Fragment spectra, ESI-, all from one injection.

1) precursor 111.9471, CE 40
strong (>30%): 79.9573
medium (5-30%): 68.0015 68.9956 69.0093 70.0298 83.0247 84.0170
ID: No confident match or formula. The spectrum may be mixed. Observed at 8.4 min.

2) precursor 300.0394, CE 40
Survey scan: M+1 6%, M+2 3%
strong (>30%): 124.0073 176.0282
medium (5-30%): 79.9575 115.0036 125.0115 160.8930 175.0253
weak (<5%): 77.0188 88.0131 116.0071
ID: Precursor loses C6H8O6 to 124.0073. Ion formula probably C8H14NO9S-. Another ion of the same compound would help confirm this. Observed at 8.4 min.

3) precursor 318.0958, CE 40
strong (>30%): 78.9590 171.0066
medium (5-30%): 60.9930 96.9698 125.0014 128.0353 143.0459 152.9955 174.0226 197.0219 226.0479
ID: Low-mass fragments fit 143.0459 C5H7N2O3-, 128.0353 C5H6NO3-. Candidate ion formulas, none certain: C9H21NO9P-, score 0.43. Observed at 8.4 min.

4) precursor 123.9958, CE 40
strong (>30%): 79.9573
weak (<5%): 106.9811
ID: Reads as inorganic or metal-containing ion. The spectrum may be mixed. Observed at 8.4 min.

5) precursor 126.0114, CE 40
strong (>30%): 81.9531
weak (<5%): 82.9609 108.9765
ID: Reads as inorganic or metal-containing ion. The spectrum may be mixed. Observed at 8.4 min.

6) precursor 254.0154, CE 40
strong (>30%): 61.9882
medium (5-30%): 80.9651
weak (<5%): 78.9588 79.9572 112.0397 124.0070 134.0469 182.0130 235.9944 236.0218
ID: Candidate ion formulas, none certain: C7H12NO5S2-, score 0.36. Observed at 8.4 min.

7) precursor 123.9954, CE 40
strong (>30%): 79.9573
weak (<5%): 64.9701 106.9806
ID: Reads as inorganic or metal-containing ion. The spectrum may be mixed. Observed at 8.4 min.

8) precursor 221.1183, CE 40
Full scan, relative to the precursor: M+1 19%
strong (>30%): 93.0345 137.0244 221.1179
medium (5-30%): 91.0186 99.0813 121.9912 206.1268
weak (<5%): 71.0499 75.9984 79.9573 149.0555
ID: Tentatively Hexyl salicylate, CCCCCCOC(=O)c1ccccc1O or a related isomer (C13H18O3, [M-H]-). Likely class: Benzene and substituted derivatives. Observed at 8.4 min.
Possible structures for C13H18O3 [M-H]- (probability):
- Hexyl salicylate, CCCCCCOC(=O)c1ccccc1O 39%
- something else 61%

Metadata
Mass spectrometer: Thermo Q Exactive HF-X Orbitrap
Preparation in this study: Tissue (10 mg) extracted in 80% methanol with heavy-labelled internal standards; HILIC ZIC-pHILIC pH 9; Q Exactive HF-X, positive/negative polarity switching, full MS; pooled QC injected regularly.
Run type: pooled QC
Method: data-dependent MS/MS, negative mode
This injection: material: Brain; chromatography: HILIC; SeQuant ZIC- pHILIC (150 x 2.1mm,5um)
Study: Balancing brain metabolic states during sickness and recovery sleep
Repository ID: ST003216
